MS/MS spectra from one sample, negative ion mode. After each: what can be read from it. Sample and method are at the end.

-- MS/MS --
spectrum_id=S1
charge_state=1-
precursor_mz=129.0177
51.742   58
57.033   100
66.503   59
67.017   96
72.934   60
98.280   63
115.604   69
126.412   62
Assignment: Best ion formula, uncertain: C5H5O4-. May be an in-source fragment. Some main peaks are unassigned, so the spectrum may be mixed. Observed at 4.1 min. Energy setting: 30.

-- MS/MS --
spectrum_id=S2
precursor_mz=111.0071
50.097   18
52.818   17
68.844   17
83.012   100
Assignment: Likely formula C5H4O3 ([M-H]-, ion C5H3O3-). This scan alone may not settle the call. Estimated probability 0.92. Observed at 4.1 min. Energy setting: 30.
Assigned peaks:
83.012 = C4H3O2- (CO lost)
Candidates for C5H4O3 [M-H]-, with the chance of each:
3-hydroxy-2H-pyran-2-one, O=c1occcc1O 0.12
2-hydroxyfuran-3-carbaldehyde, O=Cc1ccoc1O 0.05
5-hydroxyfuran-2-carbaldehyde, O=Cc1ccc(O)o1 0.05
3-hydroxyfuran-2-carbaldehyde, O=Cc1occc1O 0.04
5-hydroxycyclopent-3-ene-1,2-dione, O=C1C=CC(O)C1=O (in silico) 0.03
none of these 0.71

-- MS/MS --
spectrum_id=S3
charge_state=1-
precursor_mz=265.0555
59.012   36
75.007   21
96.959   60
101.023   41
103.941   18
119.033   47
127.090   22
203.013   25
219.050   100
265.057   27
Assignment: Best ion formula, uncertain: C9H13O9-. Estimated probability 0.65. Observed at 4.2 min. Energy setting: 30.
Assigned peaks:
59.012 = C2H3O2-
75.007 = C2H3O3-
101.023 = C4H5O3-
119.033 = C4H7O4-
219.050 = C8H11O7- (CH2O2 lost)
265.057 = precursor

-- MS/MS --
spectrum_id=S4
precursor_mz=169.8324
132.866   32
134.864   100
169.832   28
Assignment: Likely inorganic or metal-containing ion. This scan alone may not settle the call. Estimated probability 0.78. Observed at 4.2 min. Energy setting: 30.

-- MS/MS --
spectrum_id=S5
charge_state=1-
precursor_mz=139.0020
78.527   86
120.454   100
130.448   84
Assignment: Best ion formula, uncertain: C6H3O4-. This scan alone may not settle the call. Observed at 4.2 min. Energy setting: 30.

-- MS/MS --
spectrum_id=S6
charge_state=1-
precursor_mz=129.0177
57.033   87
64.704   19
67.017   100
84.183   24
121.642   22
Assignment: Ion formula C5H5O4-; adduct and structure open. May be an in-source fragment. Estimated probability 1.00. Observed at 4.2 min. Energy setting: 30.
Assigned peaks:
57.033 = C3H5O- (C2O3 lost)
67.017 = C4H3O- (CH2O3 lost)

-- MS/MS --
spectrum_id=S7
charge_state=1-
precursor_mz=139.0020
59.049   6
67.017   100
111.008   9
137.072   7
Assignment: Likely formula C6H4O4 ([M-H]-, ion C6H3O4-). Estimated probability 0.83. Observed at 4.3 min. Energy setting: 30.
Assigned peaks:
67.017 = C4H3O- (C2O3 lost)
111.008 = C5H3O3- (CO lost)
Candidates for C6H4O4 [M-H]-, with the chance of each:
2-(furan-2-yl)-2-oxoacetic acid, O=C(O)C(=O)c1ccco1 0.07
2-(furan-3-yl)-2-oxoacetic acid, O=C(O)C(=O)c1ccoc1 0.05
none of these 0.88

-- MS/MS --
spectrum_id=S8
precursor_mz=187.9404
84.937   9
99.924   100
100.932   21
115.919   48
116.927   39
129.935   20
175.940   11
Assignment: Likely inorganic or metal-containing ion. Estimated probability 0.80. Observed at 4.3 min. Energy setting: 30.

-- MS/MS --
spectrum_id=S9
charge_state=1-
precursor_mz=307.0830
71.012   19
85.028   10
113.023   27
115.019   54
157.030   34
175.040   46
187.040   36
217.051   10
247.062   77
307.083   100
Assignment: Best ion formula, uncertain: C12H19O7S-. The call may need more than this one scan. Estimated probability 0.65. Observed at 4.3 min. Energy setting: 30.
Assigned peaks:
71.012 = C3H3O2-
85.028 = C4H5O2-
113.023 = C5H5O3-
175.040 = C7H11O3S-
217.051 = C9H13O4S- (C3H6O3 lost)
247.062 = C10H15O5S- (C2H4O2 lost)
307.083 = precursor

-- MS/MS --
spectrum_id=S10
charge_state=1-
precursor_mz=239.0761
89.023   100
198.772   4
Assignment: Best ion formula, uncertain: C8H15O8-. Estimated probability 0.81. Observed at 4.3 min. Energy setting: 30.
Assigned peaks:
89.023 = C3H5O3-

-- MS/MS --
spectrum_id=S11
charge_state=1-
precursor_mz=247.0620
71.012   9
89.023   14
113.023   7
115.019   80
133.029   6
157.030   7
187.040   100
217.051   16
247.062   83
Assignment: Mass differences fit CH2O to 217.051, C2H4O2 to 187.040, C5H8O4 to 115.019. Formula candidates: C10H15O5S-, score 0.52. If right, neutral C10H16O5S, [M-H]-. If C10H15O5S-: fragment formulas: 217.051 C9H13O4S-, 187.040 C8H11O3S-, 133.029 C8H5O2-, 113.023 C5H5O3-, 89.023 C3H5O3-, 71.012 C3H3O2-. Observed at 4.4 min. Energy setting: 30.

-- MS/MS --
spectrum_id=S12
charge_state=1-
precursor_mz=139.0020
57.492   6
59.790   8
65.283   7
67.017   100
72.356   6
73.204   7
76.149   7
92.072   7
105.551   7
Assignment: Likely formula C6H4O4 ([M-H]-, ion C6H3O4-). This scan alone may not settle the call. Estimated probability 0.77. Observed at 4.4 min. Energy setting: 30.
Assigned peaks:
67.017 = C4H3O- (C2O3 lost)

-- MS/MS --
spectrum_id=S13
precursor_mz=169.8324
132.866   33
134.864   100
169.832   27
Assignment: Likely inorganic or metal-containing ion. This scan alone may not settle the call. Estimated probability 0.78. Observed at 4.4 min. Energy setting: 30.

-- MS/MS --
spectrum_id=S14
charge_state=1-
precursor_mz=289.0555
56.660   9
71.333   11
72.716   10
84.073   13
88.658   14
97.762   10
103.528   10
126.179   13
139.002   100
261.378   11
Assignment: Ion formula C11H13O9-; adduct and structure open. This ion alone may not settle the call. Estimated probability 0.97. Observed at 4.4 min. Energy setting: 30.

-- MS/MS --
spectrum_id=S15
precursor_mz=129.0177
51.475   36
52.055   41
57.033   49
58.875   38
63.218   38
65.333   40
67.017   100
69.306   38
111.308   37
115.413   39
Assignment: Best ion formula, uncertain: C5H5O4-. This scan alone may not settle the call. Some main peaks are unassigned, so the spectrum may be mixed. Observed at 4.4 min. Energy setting: 30.

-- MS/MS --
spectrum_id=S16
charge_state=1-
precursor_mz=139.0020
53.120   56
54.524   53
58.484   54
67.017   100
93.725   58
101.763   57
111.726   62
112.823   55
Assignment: Best ion formula, uncertain: C6H3O4-. This scan alone may not settle the call. Observed at 4.4 min. Energy setting: 30.

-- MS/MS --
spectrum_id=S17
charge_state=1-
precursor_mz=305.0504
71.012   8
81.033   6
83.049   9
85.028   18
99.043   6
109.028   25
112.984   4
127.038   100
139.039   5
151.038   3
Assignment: Best ion formula, uncertain: C11H13O10-. This ion alone may not settle the call. Estimated probability 0.73. Observed at 4.5 min. Energy setting: 30.
Assigned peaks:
71.012 = C3H3O2-
81.033 = C5H5O-
83.049 = C5H7O-
85.028 = C4H5O2-
99.043 = C5H7O2-
109.028 = C6H5O2-
127.038 = C6H7O3-
139.039 = C7H7O3-

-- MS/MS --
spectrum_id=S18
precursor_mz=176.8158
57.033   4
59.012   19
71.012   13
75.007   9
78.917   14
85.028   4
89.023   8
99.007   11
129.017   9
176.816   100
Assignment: No confident match or formula. The spectrum may be mixed. Observed at 4.5 min. Energy setting: 30.

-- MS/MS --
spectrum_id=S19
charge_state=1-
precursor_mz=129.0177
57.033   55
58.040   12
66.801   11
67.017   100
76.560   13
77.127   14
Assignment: Best ion formula, uncertain: C5H5O4-. Estimated probability 0.51. Observed at 4.5 min. Energy setting: 30.
Assigned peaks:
57.033 = C3H5O- (C2O3 lost)
67.017 = C4H3O- (CH2O3 lost)

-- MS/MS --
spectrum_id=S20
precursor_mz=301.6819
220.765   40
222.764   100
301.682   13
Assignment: Likely inorganic or metal-containing ion. Estimated probability 0.80. Observed at 4.5 min. Energy setting: 30.

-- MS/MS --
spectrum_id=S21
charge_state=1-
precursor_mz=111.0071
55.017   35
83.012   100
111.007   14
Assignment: Likely formula C5H4O3 ([M-H]-, ion C5H3O3-). This scan alone may not settle the call. Estimated probability 0.92. Observed at 4.5 min. Energy setting: 30.
Assigned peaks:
55.017 = C3H3O- (C2O2 lost)
83.012 = C4H3O2- (CO lost)
111.007 = precursor
Candidates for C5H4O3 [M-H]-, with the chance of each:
3-hydroxy-2H-pyran-2-one, O=c1occcc1O 0.12
2-hydroxyfuran-3-carbaldehyde, O=Cc1ccoc1O 0.05
5-hydroxyfuran-2-carbaldehyde, O=Cc1ccc(O)o1 0.05
3-hydroxyfuran-2-carbaldehyde, O=Cc1occc1O 0.04
5-hydroxycyclopent-3-ene-1,2-dione, O=C1C=CC(O)C1=O (in silico) 0.03
none of these 0.71

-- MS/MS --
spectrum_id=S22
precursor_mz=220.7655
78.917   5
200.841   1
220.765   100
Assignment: Likely inorganic or metal-containing ion. This scan alone may not settle the call. Estimated probability 0.78. Observed at 4.5 min. Energy setting: 30.

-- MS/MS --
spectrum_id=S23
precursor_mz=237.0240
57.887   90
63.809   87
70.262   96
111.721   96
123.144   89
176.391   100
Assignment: Ion formula C7H9O9-; adduct and structure open. This ion alone may not settle the call. Some main peaks are unassigned, so the spectrum may be mixed. Observed at 4.5 min. Energy setting: 30.

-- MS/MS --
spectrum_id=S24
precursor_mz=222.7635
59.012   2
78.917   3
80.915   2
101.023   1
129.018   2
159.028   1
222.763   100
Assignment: Likely inorganic or metal-containing ion. This scan alone may not settle the call. Estimated probability 0.78. Observed at 4.6 min. Energy setting: 30.

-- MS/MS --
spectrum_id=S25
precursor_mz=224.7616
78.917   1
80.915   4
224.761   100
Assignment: Likely inorganic or metal-containing ion. This scan alone may not settle the call. Estimated probability 0.78. Observed at 4.6 min. Energy setting: 30.

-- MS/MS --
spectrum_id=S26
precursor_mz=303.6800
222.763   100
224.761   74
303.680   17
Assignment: Likely inorganic or metal-containing ion. This scan alone may not settle the call. Estimated probability 0.78. Observed at 4.6 min. Energy setting: 30.

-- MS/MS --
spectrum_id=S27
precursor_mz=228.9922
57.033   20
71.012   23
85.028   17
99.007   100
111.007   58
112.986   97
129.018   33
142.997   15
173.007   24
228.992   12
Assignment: Best ion formula, uncertain: C6H8ClO7-. The selected precursor is its M+2 isotope peak. Estimated probability 0.71. Observed at 4.6 min. Energy setting: 30.

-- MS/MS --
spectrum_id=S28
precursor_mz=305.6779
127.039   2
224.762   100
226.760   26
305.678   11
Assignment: Likely inorganic or metal-containing ion. This scan alone may not settle the call. Estimated probability 0.78. Observed at 4.6 min. Energy setting: 30.

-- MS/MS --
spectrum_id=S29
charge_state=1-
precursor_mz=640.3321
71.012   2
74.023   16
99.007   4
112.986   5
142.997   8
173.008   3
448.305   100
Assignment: Small ions: 142.997 C5H3O5-, 74.023 C2H4NO2-. Commonly read as 74.023 (glycinate), though other structures fit. Formula candidates: C32H50NO12-, score 0.49. Observed at 4.6 min. Energy setting: 30.

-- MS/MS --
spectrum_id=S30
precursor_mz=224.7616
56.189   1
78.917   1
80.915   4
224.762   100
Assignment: Likely inorganic or metal-containing ion. This scan alone may not settle the call. Estimated probability 0.78. Observed at 4.6 min. Energy setting: 30.

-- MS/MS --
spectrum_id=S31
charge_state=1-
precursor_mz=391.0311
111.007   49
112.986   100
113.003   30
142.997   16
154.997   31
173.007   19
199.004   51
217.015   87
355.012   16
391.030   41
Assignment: Mass differences fit 2 H2O to 355.012. Small ions: 142.997 C5H3O5-. Observed at 4.6 min. Energy setting: 30.

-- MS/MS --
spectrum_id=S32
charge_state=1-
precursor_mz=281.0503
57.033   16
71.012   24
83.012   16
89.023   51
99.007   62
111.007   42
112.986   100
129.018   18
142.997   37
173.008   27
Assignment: Best ion formula, uncertain: C9H13O10-. Estimated probability 0.69. Observed at 4.6 min. Energy setting: 30.
Assigned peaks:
57.033 = C3H5O-
71.012 = C3H3O2-
83.012 = C4H3O2-
89.023 = C3H5O3-
99.007 = C4H3O3-
111.007 = C5H3O3-
112.986 = C4HO4-
129.018 = C5H5O4-
142.997 = C5H3O5-
173.008 = C6H5O6-
Candidates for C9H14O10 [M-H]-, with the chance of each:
2,3,5-trihydroxy-4-(2-hydroxypropanoyloxy)hexanedioic acid, CC(O)C(=O)OC(C(O)C(=O)O)C(O)C(O)C(=O)O 0.06
O=C(O)CC(O)(CC(=O)OC(O)C(O)CO)C(=O)O 0.04
O=C(O)C(C(=O)O)C1(O)OC(CO)C(O)C(O)C1O (in silico) 0.03
none of these 0.87

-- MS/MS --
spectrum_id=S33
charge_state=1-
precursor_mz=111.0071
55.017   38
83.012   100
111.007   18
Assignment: Likely formula C5H4O3 ([M-H]-, ion C5H3O3-). Estimated probability 0.87. Observed at 4.7 min. Energy setting: 30.
Assigned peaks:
55.017 = C3H3O- (C2O2 lost)
83.012 = C4H3O2- (CO lost)
111.007 = precursor
Candidates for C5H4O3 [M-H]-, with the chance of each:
3-hydroxy-2H-pyran-2-one, O=c1occcc1O 0.10
3-Hydroxy-4H-pyran-4-one, O=c1ccocc1O 0.07
4-hydroxyfuran-3-carbaldehyde, O=Cc1cocc1O 0.06
5-hydroxyfuran-2-carbaldehyde, O=Cc1ccc(O)o1 0.04
5-oxo-2H-furan-3-carbaldehyde, O=CC1=CC(=O)OC1 0.03
none of these 0.70

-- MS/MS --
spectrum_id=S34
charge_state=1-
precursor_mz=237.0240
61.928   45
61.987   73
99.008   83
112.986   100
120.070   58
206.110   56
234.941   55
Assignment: Best ion formula, uncertain: C7H9O9-. This ion alone may not settle the call. Some main peaks are unassigned, so the spectrum may be mixed. Observed at 4.7 min. Energy setting: 30.

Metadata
Source: Homo sapiens
Acquired on: Thermo Q Exactive Plus Orbitrap
Preparation in this study: 20 uL jejunum supernatant, biphasic liquid-liquid extraction; HILIC and CSH LC-MS/MS in positive and negative modes on Q Exactive Plus; MS-DIAL processing.
Study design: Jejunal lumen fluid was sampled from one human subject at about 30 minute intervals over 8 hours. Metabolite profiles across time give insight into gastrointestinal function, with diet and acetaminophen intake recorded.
This injection: method: HILIC, negative mode; material: jejunum lumen supernatant; time: time point 5; factor: Time point 5
Title: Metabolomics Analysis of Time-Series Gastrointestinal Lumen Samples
